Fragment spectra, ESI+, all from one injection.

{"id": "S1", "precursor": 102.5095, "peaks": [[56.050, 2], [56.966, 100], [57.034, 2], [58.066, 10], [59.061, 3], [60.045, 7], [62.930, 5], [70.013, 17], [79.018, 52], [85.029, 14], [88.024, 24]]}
No formula scored well. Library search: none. RT = 6.1 min

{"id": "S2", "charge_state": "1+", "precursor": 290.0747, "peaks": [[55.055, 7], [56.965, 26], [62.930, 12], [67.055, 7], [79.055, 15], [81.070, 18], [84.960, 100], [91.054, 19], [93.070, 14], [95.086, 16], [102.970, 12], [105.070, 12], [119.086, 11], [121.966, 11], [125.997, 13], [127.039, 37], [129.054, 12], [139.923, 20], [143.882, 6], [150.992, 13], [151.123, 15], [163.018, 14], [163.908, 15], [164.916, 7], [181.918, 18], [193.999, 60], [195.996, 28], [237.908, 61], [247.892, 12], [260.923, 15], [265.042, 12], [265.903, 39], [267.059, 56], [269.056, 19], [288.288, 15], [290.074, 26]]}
Small ions: 129.054 C6H9O3+, 127.039 C6H7O3+, 81.070 C6H9+, 79.055 C6H7+, 67.055 C5H7+. No formula scored well. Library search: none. RT = 6.0 min

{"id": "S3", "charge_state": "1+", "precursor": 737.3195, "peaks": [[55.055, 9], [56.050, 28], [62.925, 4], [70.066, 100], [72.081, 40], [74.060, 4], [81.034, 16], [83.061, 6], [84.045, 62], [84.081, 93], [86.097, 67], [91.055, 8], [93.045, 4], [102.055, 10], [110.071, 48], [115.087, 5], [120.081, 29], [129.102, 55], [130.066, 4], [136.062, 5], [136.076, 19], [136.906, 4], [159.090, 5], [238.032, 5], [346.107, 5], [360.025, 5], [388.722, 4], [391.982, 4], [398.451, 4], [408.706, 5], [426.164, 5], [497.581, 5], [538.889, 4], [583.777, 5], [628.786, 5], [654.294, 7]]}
Small ions: 136.076 C8H10NO+, 129.102 C6H13N2O+, 120.081 C8H10N+, 115.087 C5H11N2O+, 110.071 C5H8N3+, 102.055 C4H8NO2+, 86.097 C5H12N+, 84.081 C5H10N+, 84.045 C4H6NO+, 83.061 C4H7N2+, 81.034 C5H5O+, 72.081 C4H10N+, 70.066 C4H8N+. Possible markers: 136.076 (tyrosine immonium), 120.081 (phenylalanine immonium), 110.071 (histidine immonium). No formula scored well. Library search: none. RT = 6.1 min

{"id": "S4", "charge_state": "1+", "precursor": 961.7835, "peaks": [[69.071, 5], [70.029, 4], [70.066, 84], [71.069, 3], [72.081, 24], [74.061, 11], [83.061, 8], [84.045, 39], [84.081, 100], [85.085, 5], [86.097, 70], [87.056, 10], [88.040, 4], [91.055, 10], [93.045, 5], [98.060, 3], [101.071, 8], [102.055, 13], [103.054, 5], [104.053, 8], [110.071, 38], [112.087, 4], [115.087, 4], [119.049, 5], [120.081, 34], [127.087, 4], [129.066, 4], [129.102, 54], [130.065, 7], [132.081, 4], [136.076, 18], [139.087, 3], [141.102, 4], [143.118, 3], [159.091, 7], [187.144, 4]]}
Small ions: 136.076 C8H10NO+, 130.065 C9H8N+, 129.102 C6H13N2O+, 120.081 C8H10N+, 110.071 C5H8N3+, 102.055 C4H8NO2+, 101.071 C4H9N2O+, 93.045 C5H5N2+, 91.055 C7H7+, 87.056 C3H7N2O+, 86.097 C5H12N+, 84.081 C5H10N+, 84.045 C4H6NO+, 83.061 C4H7N2+, 74.061 C3H8NO+, 72.081 C4H10N+, 70.066 C4H8N+, 69.071 C5H9+. Possible markers: 136.076 (tyrosine immonium), 120.081 (phenylalanine immonium), 110.071 (histidine immonium). No formula scored well. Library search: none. RT = 6.0 min

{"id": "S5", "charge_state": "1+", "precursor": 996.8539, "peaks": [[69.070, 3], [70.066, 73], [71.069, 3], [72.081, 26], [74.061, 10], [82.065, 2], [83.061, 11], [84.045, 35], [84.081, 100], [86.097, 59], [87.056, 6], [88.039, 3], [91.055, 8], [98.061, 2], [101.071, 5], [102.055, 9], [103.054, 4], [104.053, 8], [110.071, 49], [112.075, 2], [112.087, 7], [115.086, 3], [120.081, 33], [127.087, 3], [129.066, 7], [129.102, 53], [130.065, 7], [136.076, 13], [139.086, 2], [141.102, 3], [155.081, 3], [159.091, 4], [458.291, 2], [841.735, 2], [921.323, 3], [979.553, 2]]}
Small ions: 136.076 C8H10NO+, 130.065 C9H8N+, 129.102 C6H13N2O+, 129.066 C5H9N2O2+, 120.081 C8H10N+, 112.087 C5H10N3+, 110.071 C5H8N3+, 102.055 C4H8NO2+, 101.071 C4H9N2O+, 91.055 C7H7+, 87.056 C3H7N2O+, 86.097 C5H12N+, 84.081 C5H10N+, 84.045 C4H6NO+, 83.061 C4H7N2+, 74.061 C3H8NO+, 72.081 C4H10N+, 70.066 C4H8N+. Possible markers: 120.081 (phenylalanine immonium), 110.071 (histidine immonium), 86.097 (leucine or isoleucine immonium). No formula scored well. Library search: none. RT = 6.1 min

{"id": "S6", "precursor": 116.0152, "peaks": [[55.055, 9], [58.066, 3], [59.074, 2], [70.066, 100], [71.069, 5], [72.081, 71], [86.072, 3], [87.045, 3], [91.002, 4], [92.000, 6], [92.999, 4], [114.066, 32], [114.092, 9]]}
No formula scored well. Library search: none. RT = 6.0 min

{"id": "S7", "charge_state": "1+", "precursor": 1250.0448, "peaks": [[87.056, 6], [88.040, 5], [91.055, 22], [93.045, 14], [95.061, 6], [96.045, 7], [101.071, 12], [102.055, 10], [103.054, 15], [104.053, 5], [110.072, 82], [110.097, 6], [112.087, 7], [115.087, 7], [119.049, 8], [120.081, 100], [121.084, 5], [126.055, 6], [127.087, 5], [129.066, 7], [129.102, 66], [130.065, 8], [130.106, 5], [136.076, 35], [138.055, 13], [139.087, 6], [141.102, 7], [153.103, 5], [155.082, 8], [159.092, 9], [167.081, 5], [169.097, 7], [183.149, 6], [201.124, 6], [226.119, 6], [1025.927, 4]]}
Small ions: 169.097 C8H13N2O2+, 155.082 C7H11N2O2+, 139.087 C7H11N2O+, 138.055 C7H8NO2+, 136.076 C8H10NO+, 130.065 C9H8N+, 129.102 C6H13N2O+, 129.066 C5H9N2O2+, 127.087 C6H11N2O+, 126.055 C6H8NO2+, 120.081 C8H10N+, 115.087 C5H11N2O+, 112.087 C5H10N3+, 110.097 C7H12N+, 110.072 C5H8N3+, 103.054 C8H7+, 102.055 C4H8NO2+, 101.071 C4H9N2O+, 96.045 C5H6NO+, 95.061 C5H7N2+, 93.045 C5H5N2+, 91.055 C7H7+, 87.056 C3H7N2O+. Possible markers: 136.076 (tyrosine immonium), 120.081 (phenylalanine immonium), 110.072 (histidine immonium). No formula scored well. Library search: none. RT = 6.0 min

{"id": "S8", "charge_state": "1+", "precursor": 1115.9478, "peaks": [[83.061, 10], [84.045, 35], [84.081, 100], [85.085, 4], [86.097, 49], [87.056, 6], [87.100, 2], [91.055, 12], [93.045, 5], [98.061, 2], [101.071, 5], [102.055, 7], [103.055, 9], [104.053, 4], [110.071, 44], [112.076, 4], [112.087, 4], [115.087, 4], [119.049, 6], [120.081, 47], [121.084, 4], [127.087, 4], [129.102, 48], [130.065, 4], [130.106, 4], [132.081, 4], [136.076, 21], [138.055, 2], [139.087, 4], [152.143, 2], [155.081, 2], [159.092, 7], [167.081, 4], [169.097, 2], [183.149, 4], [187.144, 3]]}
Small ions: 136.076 C8H10NO+, 129.102 C6H13N2O+, 120.081 C8H10N+, 110.071 C5H8N3+, 103.055 C8H7+, 102.055 C4H8NO2+, 101.071 C4H9N2O+, 93.045 C5H5N2+, 91.055 C7H7+, 87.056 C3H7N2O+, 86.097 C5H12N+, 84.081 C5H10N+, 84.045 C4H6NO+, 83.061 C4H7N2+. Possible markers: 136.076 (tyrosine immonium), 120.081 (phenylalanine immonium), 110.071 (histidine immonium). No formula scored well. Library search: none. RT = 6.0 min

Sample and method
MS platform: Q Exactive Plus
Run type: pooled QC
Method: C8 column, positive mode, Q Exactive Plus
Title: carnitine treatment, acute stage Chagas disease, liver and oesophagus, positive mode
